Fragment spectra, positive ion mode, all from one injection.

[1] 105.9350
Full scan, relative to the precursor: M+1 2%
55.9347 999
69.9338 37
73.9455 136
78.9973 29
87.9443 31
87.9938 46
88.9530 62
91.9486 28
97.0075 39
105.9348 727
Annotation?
Reads as inorganic or metal-containing ion. Observed at 2.3 min. CE 32.

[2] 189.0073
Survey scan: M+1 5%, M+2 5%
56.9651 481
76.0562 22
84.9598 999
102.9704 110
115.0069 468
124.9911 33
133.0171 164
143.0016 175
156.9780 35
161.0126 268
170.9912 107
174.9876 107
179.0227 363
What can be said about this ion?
Probably not a sample metabolite as such: calcium adduct ion, CaC5H9O5+. Observed at 2.3 min. CE 32.

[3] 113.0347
57.0339 27 C3H5O+ (loss of CN2O)
67.0180 32
67.0291 22 C3H3N2+ (loss of CH2O2)
67.0543 39
68.0495 28
69.0450 21 C3H5N2+ (loss of CO2)
70.0289 232 C3H4NO+ (loss of HNCO)
82.0291 20
85.0282 20
95.0118 60
95.0250 33 C4H3N2O+ (loss of H2O)
95.0489 20
95.0853 23
96.0082 165 C4H2NO2+ (loss of NH3)
96.0441 22
97.0076 25
99.0036 97
113.0348 999 C4H5N2O2+ (precursor)
What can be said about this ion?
Tentatively Uracil, O=c1cc[nH]c(=O)[nH]1 (C4H4N2O2, [M+H]+). The spectrum may be mixed. Observed at 2.3 min. CE 32.
Ranked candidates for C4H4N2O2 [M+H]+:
Uracil, O=c1cc[nH]c(=O)[nH]1 (67%)
none of these (33%)

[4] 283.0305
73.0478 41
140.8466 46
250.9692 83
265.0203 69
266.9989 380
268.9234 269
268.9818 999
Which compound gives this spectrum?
Reads as inorganic or metal-containing ion. The spectrum may be mixed. Observed at 2.3 min. CE 32.

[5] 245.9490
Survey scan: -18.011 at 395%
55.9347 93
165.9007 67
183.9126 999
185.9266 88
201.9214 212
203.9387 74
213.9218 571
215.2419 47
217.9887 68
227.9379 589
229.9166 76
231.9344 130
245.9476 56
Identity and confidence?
Reads as inorganic or metal-containing ion. Observed at 2.3 min. CE 32.

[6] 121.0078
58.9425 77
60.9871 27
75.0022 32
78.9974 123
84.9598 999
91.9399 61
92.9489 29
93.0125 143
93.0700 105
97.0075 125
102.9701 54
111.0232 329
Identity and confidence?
Probably not a sample metabolite as such: calcium adduct ion, CaC4H5N2+. A better scan would help confirm this. The spectrum may be mixed. Observed at 2.3 min. CE 32.

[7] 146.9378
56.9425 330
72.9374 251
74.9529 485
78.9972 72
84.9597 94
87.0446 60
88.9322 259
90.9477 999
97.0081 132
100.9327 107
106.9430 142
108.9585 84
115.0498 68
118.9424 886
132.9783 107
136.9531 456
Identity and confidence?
Reads as inorganic or metal-containing ion. The spectrum may be mixed. Observed at 2.3 min. CE 32.

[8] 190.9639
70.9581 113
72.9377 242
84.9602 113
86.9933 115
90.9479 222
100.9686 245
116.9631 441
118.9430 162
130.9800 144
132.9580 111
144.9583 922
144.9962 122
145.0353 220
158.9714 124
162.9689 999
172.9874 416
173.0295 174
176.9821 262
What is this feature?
Reads as inorganic or metal-containing ion. The spectrum may be mixed. Observed at 2.3 min. CE 32.

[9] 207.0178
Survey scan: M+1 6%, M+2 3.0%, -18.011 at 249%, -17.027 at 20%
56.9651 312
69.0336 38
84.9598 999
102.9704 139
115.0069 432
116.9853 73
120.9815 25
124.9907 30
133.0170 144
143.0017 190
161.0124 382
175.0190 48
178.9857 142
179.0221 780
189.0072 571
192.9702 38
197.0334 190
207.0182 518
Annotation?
Probably not a sample metabolite as such: calcium adduct ion, CaC5H11O6+. Observed at 2.3 min. CE 32.

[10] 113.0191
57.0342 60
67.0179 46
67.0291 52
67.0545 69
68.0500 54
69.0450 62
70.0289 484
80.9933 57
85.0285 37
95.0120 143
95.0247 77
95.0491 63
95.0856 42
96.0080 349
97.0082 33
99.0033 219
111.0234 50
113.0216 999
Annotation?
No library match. No confident formula. The spectrum may be mixed. Observed at 2.3 min. CE 32.

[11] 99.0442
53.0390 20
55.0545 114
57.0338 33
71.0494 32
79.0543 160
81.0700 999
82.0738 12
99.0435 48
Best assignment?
Tentative composition C5H7O2+. A better scan would help confirm this. Some main peaks are unassigned, so the spectrum may be mixed. The spectrum may be mixed. Observed at 2.3 min. CE 32.

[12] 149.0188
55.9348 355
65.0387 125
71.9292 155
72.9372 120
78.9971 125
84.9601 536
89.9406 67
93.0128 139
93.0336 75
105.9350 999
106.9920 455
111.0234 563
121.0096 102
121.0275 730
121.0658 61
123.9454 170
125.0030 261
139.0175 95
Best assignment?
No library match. No confident formula. The spectrum may be mixed. Observed at 2.3 min. CE 32.

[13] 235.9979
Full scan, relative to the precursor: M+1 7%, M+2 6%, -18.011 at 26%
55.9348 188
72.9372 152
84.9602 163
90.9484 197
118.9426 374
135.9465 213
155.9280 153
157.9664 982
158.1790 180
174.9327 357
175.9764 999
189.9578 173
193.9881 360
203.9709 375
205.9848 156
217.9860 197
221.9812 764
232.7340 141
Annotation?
Reads as inorganic or metal-containing ion. Observed at 2.3 min. CE 32.

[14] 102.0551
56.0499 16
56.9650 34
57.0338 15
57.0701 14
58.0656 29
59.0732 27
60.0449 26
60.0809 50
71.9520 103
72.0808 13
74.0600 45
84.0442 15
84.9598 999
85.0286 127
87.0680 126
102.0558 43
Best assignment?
The ion is C4H8NO2+. Some main peaks are unassigned, so the spectrum may be mixed. The spectrum may be mixed. Observed at 2.3 min. CE 32.

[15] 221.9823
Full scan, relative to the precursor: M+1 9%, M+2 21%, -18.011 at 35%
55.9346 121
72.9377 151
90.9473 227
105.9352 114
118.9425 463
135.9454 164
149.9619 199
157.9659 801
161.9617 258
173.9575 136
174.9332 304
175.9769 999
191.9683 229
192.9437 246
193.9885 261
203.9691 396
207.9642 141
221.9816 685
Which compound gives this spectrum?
Reads as inorganic or metal-containing ion. Observed at 2.3 min. CE 32.

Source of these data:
Organism or sample type: Homo sapiens
Instrument: Thermo Q Exactive HF-X Orbitrap
Preparation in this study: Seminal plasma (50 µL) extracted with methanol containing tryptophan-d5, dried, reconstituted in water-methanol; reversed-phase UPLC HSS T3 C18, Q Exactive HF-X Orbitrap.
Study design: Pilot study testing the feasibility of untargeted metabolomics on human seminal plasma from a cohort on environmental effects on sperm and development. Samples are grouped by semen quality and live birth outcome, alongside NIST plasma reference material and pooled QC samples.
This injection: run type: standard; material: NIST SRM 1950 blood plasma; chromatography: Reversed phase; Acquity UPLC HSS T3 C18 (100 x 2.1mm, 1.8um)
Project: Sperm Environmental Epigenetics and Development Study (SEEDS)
